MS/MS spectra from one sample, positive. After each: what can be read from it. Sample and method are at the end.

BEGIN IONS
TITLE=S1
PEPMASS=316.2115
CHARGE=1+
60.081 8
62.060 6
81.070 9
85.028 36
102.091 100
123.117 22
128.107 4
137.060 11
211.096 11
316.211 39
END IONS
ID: Likely formula C16H29NO5 ([M+H]+, ion C16H30NO5+). Confidence 0.84. Elutes at 123 s.
Peaks: 316.211 C16H30NO5+ (precursor); 137.060 C8H9O2+; 128.107 C7H14NO+; 123.117 C9H15+; 102.091 C5H12NO+; 85.028 C4H5O2+; 81.070 C6H9+; 62.060 C2H8NO+; 60.081 C3H10N+
Candidates for C16H29NO5 [M+H]+, with the chance of each: CC1(C)CC(OC(=O)CCCC(=O)O)CC(C)(C)N1CCO (in silico), p=5%; COC(=O)CCC(=O)OCCN1C(C)(C)CC(O)CC1(C)C, p=3%; COC(=O)CCC(=O)OC1CC(C)(C)N(CCO)C(C)(C)C1 (in silico), p=3%; not listed, p=89%

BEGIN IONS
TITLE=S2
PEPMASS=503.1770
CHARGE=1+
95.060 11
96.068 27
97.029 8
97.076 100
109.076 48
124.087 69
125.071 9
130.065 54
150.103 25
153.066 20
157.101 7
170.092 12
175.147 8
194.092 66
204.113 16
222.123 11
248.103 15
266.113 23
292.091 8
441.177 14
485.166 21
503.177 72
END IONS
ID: Losses from the precursor: H2O to 485.166. By mass alone: 170.092 C7H12N3O2+, 157.101 C12H13+, 153.066 C7H9N2O2+, 150.103 C8H12N3+, 130.065 C9H8N+, 125.071 C6H9N2O+, 124.087 C6H10N3+, 109.076 C6H9N2+, 97.076 C5H9N2+, 97.029 C5H5O2+, 95.060 C5H7N2+. Often a marker: 130.065 (indole methylene); isomers are possible. Formula candidates: C23H27N4O9+ 0.36. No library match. Elutes at 123 s.

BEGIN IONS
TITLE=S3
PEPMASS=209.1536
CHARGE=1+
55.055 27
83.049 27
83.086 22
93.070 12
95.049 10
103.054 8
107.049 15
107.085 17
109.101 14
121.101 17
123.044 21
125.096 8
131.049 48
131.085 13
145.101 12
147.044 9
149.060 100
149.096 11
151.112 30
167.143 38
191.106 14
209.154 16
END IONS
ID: Ion formula probably C13H21O2+. Confidence 0.88. Elutes at 124 s.
Peaks: 209.154 C13H21O2+ (precursor); 167.143 C11H19O+ (C2H2O lost); 151.112 C10H15O+ (C3H6O lost); 149.096 C10H13O+ (C3H8O lost); 145.101 C11H13+ (C2H8O2 lost); 131.085 C10H11+ (C3H10O2 lost); 125.096 C8H13O+ (C5H8O lost); 123.044 C7H7O2+ (C6H14 lost); 121.101 C9H13+ (C4H8O2 lost); 109.101 C8H13+; 107.085 C8H11+; 107.049 C7H7O+; 103.054 C8H7+; 95.049 C6H7O+; 93.070 C7H9+; 83.086 C6H11+; 83.049 C5H7O+; 55.055 C4H7+
Candidates for C13H20O2 [M+H]+, with the chance of each: CC(=O)C=CC12OC1(C)CCCC2(C)C, p=33%; hydroxy-beta-ionone, CC(=O)C=CC1=C(C)CC(O)CC1(C)C, p=5%; not listed, p=62%

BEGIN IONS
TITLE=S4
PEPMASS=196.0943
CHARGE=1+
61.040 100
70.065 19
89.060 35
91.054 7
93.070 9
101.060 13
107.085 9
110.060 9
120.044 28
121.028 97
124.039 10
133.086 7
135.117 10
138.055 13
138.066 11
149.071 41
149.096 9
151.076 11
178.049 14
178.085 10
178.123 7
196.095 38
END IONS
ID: Ion formula probably C8H15NNaO3+. This ion alone may not settle the call. Elutes at 124 s.

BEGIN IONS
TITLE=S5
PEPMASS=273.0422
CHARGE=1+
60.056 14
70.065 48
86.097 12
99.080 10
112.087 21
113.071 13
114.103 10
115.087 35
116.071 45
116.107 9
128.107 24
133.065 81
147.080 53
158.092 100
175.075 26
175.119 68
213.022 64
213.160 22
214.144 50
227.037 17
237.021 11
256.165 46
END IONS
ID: Losses from the precursor: 2 H2O to 237.021, CH2O2 to 227.037, C2H4O2 to 213.022. By mass alone: 99.080 C6H11O+, 70.065 C4H8N+. Often a marker: 70.065 (proline immonium); isomers are possible. Formula: undetermined. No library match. Elutes at 124 s.

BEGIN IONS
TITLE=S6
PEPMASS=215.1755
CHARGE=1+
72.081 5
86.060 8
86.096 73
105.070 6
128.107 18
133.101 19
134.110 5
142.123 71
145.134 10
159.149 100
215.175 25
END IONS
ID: Likely N-[5-(propanoylamino)pentyl]propanamide, CCC(=O)NCCCCCNC(=O)CC (C11H22N2O2, [M+H]+). Class: Carboxylic acids and derivatives. Confidence 0.73. Elutes at 124 s.
Peaks: 215.175 C11H23N2O2+ (precursor); 159.149 C8H19N2O+ (*NCCCCCNC(=O)CC); 145.134 C7H17N2O+ (C4H6O lost); 142.123 C8H16NO+ (*CCCCCNC(=O)CC); 133.101 C10H13+ (CH10N2O2 lost); 128.107 C7H14NO+ (*CCCCNC(=O)CC); 105.070 C8H9+; 86.096 C5H12N+; 86.060 C4H8NO+ (*CNC(=O)CC); 72.081 C4H10N+
Candidates for C11H22N2O2 [M+H]+, with the chance of each: N-[5-(propanoylamino)pentyl]propanamide, CCC(=O)NCCCCCNC(=O)CC, p=73%; not listed, p=27%

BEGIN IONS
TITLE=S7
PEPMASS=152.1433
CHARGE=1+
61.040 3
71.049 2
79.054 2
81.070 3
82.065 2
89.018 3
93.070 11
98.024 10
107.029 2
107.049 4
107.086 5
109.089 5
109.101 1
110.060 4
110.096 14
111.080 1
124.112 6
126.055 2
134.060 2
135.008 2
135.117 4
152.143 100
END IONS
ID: Likely formula C10H17N ([M+H]+, ion C10H18N+). Confidence 0.79. Elutes at 125 s.
Peaks: 152.143 C10H18N+ (precursor); 135.117 C10H15+ (NH3 lost); 124.112 C8H14N+ (C2H4 lost); 110.096 C7H12N+ (C3H6 lost); 109.101 C8H13+ (C2H5N lost); 107.086 C8H11+ (C2H7N lost); 93.070 C7H9+ (C3H9N lost); 82.065 C5H8N+ (C5H10 lost); 81.070 C6H9+ (C4H9N lost); 79.054 C6H7+ (C4H11N lost)

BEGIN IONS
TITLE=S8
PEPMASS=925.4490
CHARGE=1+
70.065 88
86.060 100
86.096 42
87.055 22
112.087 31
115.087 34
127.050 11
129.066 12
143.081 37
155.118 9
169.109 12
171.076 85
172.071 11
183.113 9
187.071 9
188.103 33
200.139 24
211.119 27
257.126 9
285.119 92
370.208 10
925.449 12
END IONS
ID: By mass alone: 172.071 C6H10N3O3+, 171.076 C7H11N2O3+, 155.118 C8H15N2O+, 143.081 C6H11N2O2+, 129.066 C5H9N2O2+, 127.050 C5H7N2O2+, 115.087 C5H11N2O+, 112.087 C5H10N3+, 87.055 C3H7N2O+, 86.096 C5H12N+, 86.060 C4H8NO+, 70.065 C4H8N+. Often a marker: 86.096 (leucine or isoleucine immonium), 70.065 (proline immonium); isomers are possible. Formula: undetermined. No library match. Elutes at 125 s.

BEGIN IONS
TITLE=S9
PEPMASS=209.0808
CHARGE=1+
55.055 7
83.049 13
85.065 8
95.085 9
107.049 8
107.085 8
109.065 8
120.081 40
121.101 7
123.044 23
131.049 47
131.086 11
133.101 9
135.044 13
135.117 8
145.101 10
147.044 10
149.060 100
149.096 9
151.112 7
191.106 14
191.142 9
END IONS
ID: Losses from the precursor: C2H4O2 to 149.060. By mass alone: 149.096 C10H13O+, 133.101 C10H13+, 131.086 C10H11+, 123.044 C7H7O2+, 121.101 C9H13+, 109.065 C7H9O+, 107.085 C8H11+, 107.049 C7H7O+, 95.085 C7H11+, 85.065 C5H9O+, 83.049 C5H7O+, 55.055 C4H7+. Formula: undetermined. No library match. Elutes at 128 s.

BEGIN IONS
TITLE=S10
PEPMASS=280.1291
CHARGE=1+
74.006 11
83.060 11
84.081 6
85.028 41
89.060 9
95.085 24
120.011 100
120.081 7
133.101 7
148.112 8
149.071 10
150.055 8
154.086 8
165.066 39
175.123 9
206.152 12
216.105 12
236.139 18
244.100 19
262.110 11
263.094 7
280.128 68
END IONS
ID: Ion formula probably C13H18N3O4+. The call may need more than this one scan. Elutes at 129 s.

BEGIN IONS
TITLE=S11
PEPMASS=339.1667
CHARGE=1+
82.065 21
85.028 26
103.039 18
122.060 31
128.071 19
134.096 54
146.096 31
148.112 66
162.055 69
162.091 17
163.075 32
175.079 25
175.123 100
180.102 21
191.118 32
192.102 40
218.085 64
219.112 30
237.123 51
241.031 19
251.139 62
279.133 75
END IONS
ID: By mass alone: 148.112 C10H14N+, 146.096 C10H12N+, 134.096 C9H12N+, 128.071 C6H10NO2+, 122.060 C7H8NO+, 103.039 C4H7O3+, 85.028 C4H5O2+, 82.065 C5H8N+. Formula: undetermined. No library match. Elutes at 130 s.

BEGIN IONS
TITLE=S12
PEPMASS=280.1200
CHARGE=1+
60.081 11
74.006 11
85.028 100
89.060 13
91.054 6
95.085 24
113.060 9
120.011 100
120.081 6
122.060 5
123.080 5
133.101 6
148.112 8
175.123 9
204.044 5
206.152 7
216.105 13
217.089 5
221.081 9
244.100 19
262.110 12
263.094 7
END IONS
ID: Likely formula C11H21NO5S ([M+H]+, ion C11H22NO5S+). Class: Carboxylic acids and derivatives. Confidence 0.88. Elutes at 131 s.
Peaks: 263.094 C11H19O5S+ (NH3 lost); 262.110 C11H20NO4S+ (H2O lost); 244.100 C11H18NO3S+ (2 H2O lost); 217.089 C10H17O3S+ (CH5NO2 lost); 216.105 C10H18NO2S+ (CH2O2 + H2O lost); 148.112 C10H14N+; 133.101 C10H13+; 123.080 C8H11O+; 122.060 C7H8NO+; 120.081 C8H10N+; 120.011 C3H6NO2S+; 113.060 C6H9O2+; 95.085 C7H11+; 91.054 C7H7+; 89.060 C4H9O2+; 85.028 C4H5O2+; 74.006 C2H4NS+; 60.081 C3H10N+
Candidates for C11H21NO5S [M+H]+, with the chance of each: CCCCCC(O)C(SCC(N)C(=O)O)C(=O)O (in silico), p=15%; not listed, p=85%

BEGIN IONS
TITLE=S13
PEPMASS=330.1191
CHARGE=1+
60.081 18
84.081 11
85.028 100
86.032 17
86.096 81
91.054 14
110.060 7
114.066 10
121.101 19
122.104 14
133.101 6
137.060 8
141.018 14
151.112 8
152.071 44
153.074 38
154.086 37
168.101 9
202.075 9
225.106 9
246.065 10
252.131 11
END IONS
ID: Ion formula probably C14H20NO8+. Confidence 0.50. Elutes at 132 s.
Peaks: 168.101 C9H14NO2+; 154.086 C8H12NO2+; 152.071 C8H10NO2+; 151.112 C10H15O+; 141.018 C6H5O4+; 137.060 C8H9O2+; 133.101 C10H13+; 121.101 C9H13+; 91.054 C7H7+; 85.028 C4H5O2+

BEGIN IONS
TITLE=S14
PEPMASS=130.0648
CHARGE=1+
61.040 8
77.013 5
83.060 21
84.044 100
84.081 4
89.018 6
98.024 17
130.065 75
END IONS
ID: Ion formula C9H8N+; adduct and structure open. May be an in-source fragment. Some main peaks are unassigned, so the spectrum may be mixed. Elutes at 133 s.

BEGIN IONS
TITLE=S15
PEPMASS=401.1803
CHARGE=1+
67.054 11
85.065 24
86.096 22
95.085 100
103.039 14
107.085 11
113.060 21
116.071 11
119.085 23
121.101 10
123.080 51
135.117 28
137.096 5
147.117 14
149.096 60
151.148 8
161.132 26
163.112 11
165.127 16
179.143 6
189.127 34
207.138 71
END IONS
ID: By mass alone: 165.127 C11H17O+, 163.112 C11H15O+, 161.132 C12H17+, 151.148 C11H19+, 149.096 C10H13O+, 147.117 C11H15+, 137.096 C9H13O+, 135.117 C10H15+, 123.080 C8H11O+, 121.101 C9H13+, 119.085 C9H11+, 116.071 C5H10NO2+, 113.060 C6H9O2+, 107.085 C8H11+, 103.039 C4H7O3+, 95.085 C7H11+, 86.096 C5H12N+, 85.065 C5H9O+, 67.054 C5H7+. Often a marker: 86.096 (leucine or isoleucine immonium); isomers are possible. Formula: undetermined. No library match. Elutes at 134 s.

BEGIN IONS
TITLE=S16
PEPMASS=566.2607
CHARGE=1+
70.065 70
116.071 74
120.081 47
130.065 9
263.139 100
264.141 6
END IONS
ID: Ion formula probably C29H36N5O7+. Confidence 0.77. Elutes at 136 s.
Peaks: 263.139 C14H19N2O3+; 130.065 C9H8N+; 120.081 C8H10N+; 116.071 C5H10NO2+; 70.065 C4H8N+

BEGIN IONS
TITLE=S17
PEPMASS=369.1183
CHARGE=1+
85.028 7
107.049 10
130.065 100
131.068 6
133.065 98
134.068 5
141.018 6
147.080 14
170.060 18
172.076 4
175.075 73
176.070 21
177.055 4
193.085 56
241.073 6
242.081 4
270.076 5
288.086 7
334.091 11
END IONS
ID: Ion formula probably C17H21O9+. This ion alone may not settle the call. Confidence 0.83. Elutes at 138 s.
Peaks: 193.085 C11H13O3+; 177.055 C10H9O3+; 175.075 C11H11O2+; 147.080 C10H11O+; 141.018 C6H5O4+; 133.065 C9H9O+; 107.049 C7H7O+; 85.028 C4H5O2+

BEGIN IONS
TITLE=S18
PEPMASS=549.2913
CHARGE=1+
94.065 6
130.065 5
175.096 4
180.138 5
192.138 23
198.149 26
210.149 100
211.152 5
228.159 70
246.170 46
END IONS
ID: By mass alone: 94.065 C6H8N+. Formula candidates: C27H41N4O8+ 0.16. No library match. Elutes at 138 s.

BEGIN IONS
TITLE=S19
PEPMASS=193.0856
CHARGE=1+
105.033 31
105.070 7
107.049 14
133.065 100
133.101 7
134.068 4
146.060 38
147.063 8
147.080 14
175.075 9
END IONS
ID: Likely formula C11H12O3 ([M+H]+, ion C11H13O3+). Confidence 0.86. Elutes at 139 s.
Peaks: 175.075 C11H11O2+ (H2O lost); 147.080 C10H11O+ (CH2O2 lost); 133.065 C9H9O+ (C2H4O2 lost); 107.049 C7H7O+ (C4H6O2 lost); 105.070 C8H9+ (C3H4O3 lost); 105.033 C7H5O+ (C4H8O2 lost)

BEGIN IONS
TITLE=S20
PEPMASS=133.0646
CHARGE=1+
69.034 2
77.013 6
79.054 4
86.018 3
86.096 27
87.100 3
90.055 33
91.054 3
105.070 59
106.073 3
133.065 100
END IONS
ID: Losses from the precursor: CO to 105.070. By mass alone: 105.070 C8H9+, 91.054 C7H7+, 86.096 C5H12N+, 79.054 C6H7+. Often a marker: 86.096 (leucine or isoleucine immonium); isomers are possible. Formula: undetermined. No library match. Elutes at 140 s.

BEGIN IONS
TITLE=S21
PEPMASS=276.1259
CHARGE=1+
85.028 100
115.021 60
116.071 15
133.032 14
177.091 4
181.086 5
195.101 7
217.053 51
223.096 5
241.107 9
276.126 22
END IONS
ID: Likely formula C12H18O4S ([M+NH4]+, ion C12H22NO4S+). This scan alone may not settle the call. Confidence 0.82. Elutes at 140 s.
Peaks: 276.126 C12H22NO4S+ (precursor); 217.053 C9H13O4S+ (C3H9N lost); 195.101 C11H15O3+ (CH7NOS lost); 181.086 C10H13O3+ (C2H9NOS lost); 177.091 C11H13O2+ (CH9NO2S lost); 133.032 C5H9O2S+; 115.021 C5H7OS+; 85.028 C4H5O2+

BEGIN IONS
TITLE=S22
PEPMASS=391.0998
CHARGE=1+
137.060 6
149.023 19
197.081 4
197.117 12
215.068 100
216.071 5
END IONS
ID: Likely formula C17H20O9 ([M+Na]+, ion C17H20NaO9+). Confidence 0.75. Elutes at 141 s.
Peaks: 215.068 C11H12NaO3+; 197.117 C11H17O3+; 197.081 C10H13O4+; 149.023 C8H5O3+; 137.060 C8H9O2+

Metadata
Source: Homo sapiens
Mass spectrometer: Q Exactive
Study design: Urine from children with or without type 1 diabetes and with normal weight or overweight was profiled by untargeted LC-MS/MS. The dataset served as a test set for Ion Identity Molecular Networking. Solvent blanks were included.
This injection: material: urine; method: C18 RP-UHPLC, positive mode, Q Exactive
Data set: IIN - Seed Urine Data
